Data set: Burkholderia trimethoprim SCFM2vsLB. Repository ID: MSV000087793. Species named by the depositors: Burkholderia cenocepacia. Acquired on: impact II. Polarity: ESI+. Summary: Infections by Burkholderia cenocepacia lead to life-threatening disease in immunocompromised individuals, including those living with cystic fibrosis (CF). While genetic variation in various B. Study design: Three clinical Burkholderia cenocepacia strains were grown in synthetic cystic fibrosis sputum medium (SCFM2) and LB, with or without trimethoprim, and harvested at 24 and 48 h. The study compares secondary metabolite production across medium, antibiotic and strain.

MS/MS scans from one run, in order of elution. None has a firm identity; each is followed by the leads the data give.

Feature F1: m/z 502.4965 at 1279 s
82.066,"2.9"
256.263,"3.0"
264.268,"100.0" C18H34N+
265.272,"19.8"
268.299,"4.8" C18H38N+
502.498,"13.2" C34H64NO+ (precursor)
-> Likely the lipid Cer 34:1;O2 (C34H67NO3, [M+H-2H2O]+).

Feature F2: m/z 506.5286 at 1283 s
69.069,"3.1" C5H9+
71.085,"4.9" C5H11+
81.069,"4.1" C6H9+
83.085,"13.9" C6H11+
85.101,"7.6" C6H13+
88.076,"2.2"
95.085,"7.3" C7H11+
97.101,"11.0" C7H13+
102.092,"1.4"
109.101,"4.4" C8H13+
111.117,"3.3" C8H15+
142.159,"1.7"
156.175,"1.6"
170.192,"2.2"
184.206,"2.8" C12H26N+
226.254,"1.9"
239.236,"2.8" C16H31O+
256.264,"25.8" C16H34NO+
257.269,"4.1"
268.300,"62.3" C18H38N+
269.304,"10.6"
504.454,"2.3"
506.528,"100.0" C34H68NO+ (precursor)
-> [M+H]+ of C34H67NO; a weak lead is N-[(Z)-octadec-9-enyl]hexadecanamide, CCCCCCCCC=CCCCCCCCCNC(=O)CCCCCCCCCCCCCCC or something close to it. Class: Fatty Acyls.
Chance of each structure for C34H67NO [M+H]+: N-[(Z)-octadec-9-enyl]hexadecanamide, CCCCCCCCC=CCCCCCCCCNC(=O)CCCCCCCCCCCCCCC (0.51); something else (0.49)

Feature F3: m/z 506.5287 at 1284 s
69.069,"3.1" C5H9+
71.086,"5.1" C5H11+
81.069,"3.3" C6H9+
83.085,"13.2" C6H11+
85.101,"8.5" C6H13+
88.075,"1.4"
95.085,"6.2" C7H11+
97.101,"9.3" C7H13+
102.090,"1.4"
109.101,"3.4" C8H13+
111.117,"3.3" C8H15+
123.117,"2.4"
128.144,"1.8"
156.175,"1.9"
170.190,"1.8"
184.205,"1.7"
198.221,"2.2"
212.238,"1.6"
239.237,"2.3"
256.264,"26.1" C16H34NO+
257.267,"4.1"
268.300,"60.7" C18H38N+
269.304,"11.4"
506.529,"100.0" C34H68NO+ (precursor)
-> [M+H]+ of C34H67NO; a weak lead is N-[(Z)-octadec-9-enyl]hexadecanamide, CCCCCCCCC=CCCCCCCCCNC(=O)CCCCCCCCCCCCCCC or something close to it. Class: Fatty Acyls.
Chance of each structure for C34H67NO [M+H]+: N-[(Z)-octadec-9-enyl]hexadecanamide, CCCCCCCCC=CCCCCCCCCNC(=O)CCCCCCCCCCCCCCC (0.51); something else (0.49)

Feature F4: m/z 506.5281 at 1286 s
69.069,"3.4" C5H9+
71.086,"4.1" C5H11+
81.069,"2.5" C6H9+
83.085,"11.8" C6H11+
85.101,"7.7" C6H13+
88.075,"1.6"
95.085,"6.8" C7H11+
97.101,"10.9" C7H13+
109.101,"4.2" C8H13+
111.117,"3.1" C8H15+
123.117,"1.7"
142.159,"3.3" C9H20N+
156.174,"1.9"
170.191,"2.0"
184.206,"2.1"
198.221,"2.2"
226.254,"1.3"
239.238,"2.9"
256.263,"26.6" C16H34NO+
257.266,"4.2"
265.271,"1.3"
268.300,"58.7" C18H38N+
269.303,"10.1"
504.454,"2.9"
506.528,"100.0" C34H68NO+ (precursor)
-> [M+H]+ of C34H67NO; a weak lead is N-[(Z)-octadec-9-enyl]hexadecanamide, CCCCCCCCC=CCCCCCCCCNC(=O)CCCCCCCCCCCCCCC or something close to it. Class: Fatty Acyls.
Chance of each structure for C34H67NO [M+H]+: N-[(Z)-octadec-9-enyl]hexadecanamide, CCCCCCCCC=CCCCCCCCCNC(=O)CCCCCCCCCCCCCCC (0.51); something else (0.49)

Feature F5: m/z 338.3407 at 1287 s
69.070,"8.7" C5H9+
79.054,"4.8" C6H7+
81.069,"10.1" C6H9+
83.085,"18.4" C6H11+
85.101,"4.3" C6H13+
86.059,"6.2" C4H8NO+
93.069,"8.4" C7H9+
95.086,"10.7" C7H11+
97.065,"9.4" C6H9O+
97.101,"15.5" C7H13+
100.076,"8.5" C5H10NO+
107.084,"7.3" C8H11+
109.100,"7.4" C8H13+
111.080,"6.0" C7H11O+
111.117,"5.8" C8H15+
114.091,"7.1" C6H12NO+
121.101,"6.7" C9H13+
125.096,"3.4" C8H13O+
135.116,"7.0" C10H15+
149.133,"4.6" C11H17+
240.233,"3.6"
303.303,"6.6" C22H39+
321.315,"20.4" C22H41O+
322.316,"3.6"
338.341,"100.0" C22H44NO+ (precursor)
-> Likely formula C22H43NO ([M+H]+, ion C22H44NO+). Class: Fatty Acyls.

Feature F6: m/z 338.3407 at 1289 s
69.069,"8.2" C5H9+
71.085,"4.7" C5H11+
79.054,"4.0" C6H7+
81.070,"8.3" C6H9+
83.085,"24.2" C6H11+
85.100,"5.8" C6H13+
86.060,"5.2" C4H8NO+
93.070,"8.0" C7H9+
95.085,"11.0" C7H11+
97.065,"6.9" C6H9O+
97.101,"16.2" C7H13+
100.075,"6.5" C5H10NO+
107.085,"5.8" C8H11+
109.101,"6.8" C8H13+
111.081,"6.7" C7H11O+
111.117,"6.6" C8H15+
114.091,"9.7" C6H12NO+
121.102,"7.4" C9H13+
125.096,"3.3" C8H13O+
125.132,"3.4" C9H17+
128.107,"4.8" C7H14NO+
135.118,"6.9" C10H15+
184.170,"3.3" C11H22NO+
303.305,"4.5" C22H39+
321.315,"14.1" C22H41O+
322.319,"4.2"
338.342,"100.0" C22H44NO+ (precursor)
-> Likely formula C22H43NO ([M+H]+, ion C22H44NO+). Class: Fatty Acyls.

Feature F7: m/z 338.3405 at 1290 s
69.069,"11.2" C5H9+
71.085,"3.5" C5H11+
79.054,"3.6" C6H7+
81.070,"10.4" C6H9+
83.085,"21.9" C6H11+
85.101,"2.8" C6H13+
86.059,"5.5" C4H8NO+
93.070,"8.6" C7H9+
95.085,"13.8" C7H11+
97.064,"9.7" C6H9O+
97.101,"16.9" C7H13+
100.076,"10.4" C5H10NO+
107.085,"7.7" C8H11+
109.100,"4.8" C8H13+
111.081,"4.7" C7H11O+
111.116,"5.7" C8H15+
114.092,"8.0" C6H12NO+
121.101,"6.8" C9H13+
123.117,"3.3" C9H15+
125.096,"4.3" C8H13O+
128.107,"3.9" C7H14NO+
135.116,"5.7" C10H15+
142.122,"2.7" C8H16NO+
149.132,"5.2" C11H17+
303.304,"6.8" C22H39+
321.315,"15.7" C22H41O+
322.319,"4.4"
338.341,"100.0" C22H44NO+ (precursor)
-> Likely formula C22H43NO ([M+H]+, ion C22H44NO+). Class: Fatty Acyls.

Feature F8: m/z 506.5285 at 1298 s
69.070,"4.3" C5H9+
71.085,"4.5" C5H11+
81.070,"4.7" C6H9+
83.085,"12.2" C6H11+
85.101,"7.3" C6H13+
88.076,"1.5"
95.085,"5.9" C7H11+
97.101,"11.5" C7H13+
109.101,"3.7" C8H13+
111.117,"4.0" C8H15+
123.117,"1.6"
142.159,"1.9"
156.174,"1.8"
170.190,"2.8" C11H24N+
184.207,"1.3"
212.237,"1.6"
226.253,"1.4"
239.237,"2.3"
256.264,"25.2" C16H34NO+
257.268,"3.2"
268.300,"58.6" C18H38N+
269.304,"10.4"
506.529,"100.0" C34H68NO+ (precursor)
-> [M+H]+ of C34H67NO; a weak lead is N-[(Z)-octadec-9-enyl]hexadecanamide, CCCCCCCCC=CCCCCCCCCNC(=O)CCCCCCCCCCCCCCC or something close to it. Class: Fatty Acyls.
Chance of each structure for C34H67NO [M+H]+: N-[(Z)-octadec-9-enyl]hexadecanamide, CCCCCCCCC=CCCCCCCCCNC(=O)CCCCCCCCCCCCCCC (0.51); something else (0.49)

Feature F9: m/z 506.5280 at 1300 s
69.069,"3.9" C5H9+
71.085,"4.5" C5H11+
81.070,"3.5" C6H9+
83.085,"11.8" C6H11+
85.101,"8.7" C6H13+
88.075,"1.9"
95.085,"6.3" C7H11+
97.101,"11.5" C7H13+
109.100,"4.0" C8H13+
111.116,"3.9" C8H15+
123.116,"2.4"
128.143,"2.1"
142.159,"2.2"
156.174,"1.8"
170.189,"1.3"
184.207,"1.8"
198.222,"1.4"
212.237,"1.5"
239.237,"2.2"
256.263,"25.8" C16H34NO+
257.267,"4.7"
268.300,"67.1" C18H38N+
269.304,"11.5"
504.456,"1.9"
506.529,"100.0" C34H68NO+ (precursor)
-> [M+H]+ of C34H67NO; a weak lead is N-[(Z)-octadec-9-enyl]hexadecanamide, CCCCCCCCC=CCCCCCCCCNC(=O)CCCCCCCCCCCCCCC or something close to it. Class: Fatty Acyls.
Chance of each structure for C34H67NO [M+H]+: N-[(Z)-octadec-9-enyl]hexadecanamide, CCCCCCCCC=CCCCCCCCCNC(=O)CCCCCCCCCCCCCCC (0.51); something else (0.49)

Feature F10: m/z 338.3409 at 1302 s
69.069,"9.0" C5H9+
71.085,"3.1" C5H11+
79.053,"4.2" C6H7+
81.070,"8.9" C6H9+
83.085,"17.7" C6H11+
85.101,"4.2" C6H13+
86.059,"4.8" C4H8NO+
93.069,"7.2" C7H9+
95.085,"12.4" C7H11+
97.064,"8.2" C6H9O+
97.101,"20.0" C7H13+
100.076,"8.2" C5H10NO+
107.086,"5.3" C8H11+
109.101,"6.8" C8H13+
111.081,"5.8" C7H11O+
111.118,"5.7"
114.091,"8.7" C6H12NO+
121.101,"5.5" C9H13+
123.115,"3.3"
125.096,"3.3" C8H13O+
125.133,"2.8" C9H17+
128.106,"3.6" C7H14NO+
135.116,"3.9" C10H15+
139.111,"2.5" C9H15O+
142.123,"3.0" C8H16NO+
149.132,"3.8" C11H17+
156.138,"2.3" C9H18NO+
163.148,"2.3" C12H19+
170.154,"2.4" C10H20NO+
303.304,"8.2" C22H39+
321.315,"19.0" C22H41O+
322.319,"4.3"
338.341,"100.0" C22H44NO+ (precursor)
-> Likely formula C22H43NO ([M+H]+, ion C22H44NO+). Class: Fatty Acyls.

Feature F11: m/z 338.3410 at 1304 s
67.054,"2.1" C5H7+
69.069,"10.3" C5H9+
71.084,"2.6" C5H11+
72.081,"2.2" C4H10N+
79.054,"4.8" C6H7+
81.069,"8.3" C6H9+
83.085,"20.3" C6H11+
85.101,"4.3" C6H13+
86.060,"4.5" C4H8NO+
93.070,"6.8" C7H9+
95.085,"11.0" C7H11+
97.065,"8.6" C6H9O+
97.101,"17.0" C7H13+
100.075,"7.0" C5H10NO+
107.085,"6.2" C8H11+
109.102,"7.3" C8H13+
111.080,"6.9" C7H11O+
111.116,"7.5" C8H15+
114.091,"7.0" C6H12NO+
121.101,"6.8" C9H13+
123.116,"3.6" C9H15+
125.096,"2.7" C8H13O+
128.106,"5.0" C7H14NO+
135.117,"6.1" C10H15+
142.121,"2.8"
149.132,"4.9" C11H17+
303.305,"5.5" C22H39+
321.315,"17.6" C22H41O+
322.318,"3.5"
338.341,"100.0" C22H44NO+ (precursor)
-> Likely formula C22H43NO ([M+H]+, ion C22H44NO+). Class: Fatty Acyls.

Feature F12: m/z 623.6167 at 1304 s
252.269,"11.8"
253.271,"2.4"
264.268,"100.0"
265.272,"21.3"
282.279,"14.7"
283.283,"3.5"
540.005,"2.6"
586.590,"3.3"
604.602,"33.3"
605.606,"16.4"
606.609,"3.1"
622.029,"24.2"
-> Ranked ion formulas (unconfirmed): C38H79N4O2+, score 0.08.

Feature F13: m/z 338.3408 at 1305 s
67.054,"3.4" C5H7+
69.069,"9.4" C5H9+
71.086,"3.3" C5H11+
72.080,"2.4" C4H10N+
79.054,"3.6" C6H7+
81.070,"10.7" C6H9+
83.085,"19.2" C6H11+
85.101,"3.0" C6H13+
86.060,"3.5" C4H8NO+
86.096,"3.3" C5H12N+
93.070,"8.7" C7H9+
95.085,"14.6" C7H11+
97.065,"8.8" C6H9O+
97.101,"16.7" C7H13+
100.075,"7.8" C5H10NO+
107.084,"6.6" C8H11+
109.101,"7.2" C8H13+
111.081,"6.7" C7H11O+
111.117,"5.2" C8H15+
114.091,"7.3" C6H12NO+
121.101,"5.4" C9H13+
123.116,"3.3" C9H15+
125.096,"4.5" C8H13O+
125.133,"2.5" C9H17+
128.108,"5.5" C7H14NO+
135.116,"7.5" C10H15+
139.112,"2.8" C9H15O+
149.132,"4.0" C11H17+
184.169,"2.6" C11H22NO+
212.201,"2.9" C13H26NO+
303.306,"6.1"
321.315,"15.7" C22H41O+
322.318,"5.6"
338.341,"100.0" C22H44NO+ (precursor)
-> Likely formula C22H43NO ([M+H]+, ion C22H44NO+). Class: Fatty Acyls.

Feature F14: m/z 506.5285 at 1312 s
69.069,"4.1" C5H9+
71.085,"8.1" C5H11+
81.069,"6.3" C6H9+
83.085,"14.0" C6H11+
85.101,"8.6" C6H13+
95.085,"8.4" C7H11+
97.101,"11.4" C7H13+
102.091,"1.8"
109.101,"5.6" C8H13+
111.117,"3.5" C8H15+
123.116,"2.1"
142.159,"1.8"
170.190,"2.1"
239.238,"2.3"
256.264,"30.0" C16H34NO+
257.268,"4.9"
266.285,"2.2"
268.300,"68.4" C18H38N+
269.304,"11.7"
504.454,"3.4"
504.511,"3.1"
506.528,"100.0" C34H68NO+ (precursor)
-> [M+H]+ of C34H67NO; a weak lead is N-[(Z)-octadec-9-enyl]hexadecanamide, CCCCCCCCC=CCCCCCCCCNC(=O)CCCCCCCCCCCCCCC or something close to it. Class: Fatty Acyls.
Chance of each structure for C34H67NO [M+H]+: N-[(Z)-octadec-9-enyl]hexadecanamide, CCCCCCCCC=CCCCCCCCCNC(=O)CCCCCCCCCCCCCCC (0.50); something else (0.50)

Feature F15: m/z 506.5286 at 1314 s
69.069,"5.1" C5H9+
71.085,"4.3" C5H11+
81.070,"4.2" C6H9+
83.085,"11.7" C6H11+
85.101,"8.4" C6H13+
88.075,"1.8"
95.086,"7.7" C7H11+
97.100,"10.0" C7H13+
109.101,"2.7" C8H13+
111.116,"3.2" C8H15+
123.117,"3.4" C9H15+
156.175,"2.6" C10H22N+
239.237,"2.3" C16H31O+
256.263,"26.0" C16H34NO+
257.266,"3.7"
268.300,"57.6" C18H38N+
269.304,"12.0"
504.453,"3.0"
506.528,"100.0" C34H68NO+ (precursor)
-> [M+H]+ of C34H67NO; a weak lead is N-[(Z)-octadec-9-enyl]hexadecanamide, CCCCCCCCC=CCCCCCCCCNC(=O)CCCCCCCCCCCCCCC or something close to it. Class: Fatty Acyls.
Chance of each structure for C34H67NO [M+H]+: N-[(Z)-octadec-9-enyl]hexadecanamide, CCCCCCCCC=CCCCCCCCCNC(=O)CCCCCCCCCCCCCCC (0.51); something else (0.49)
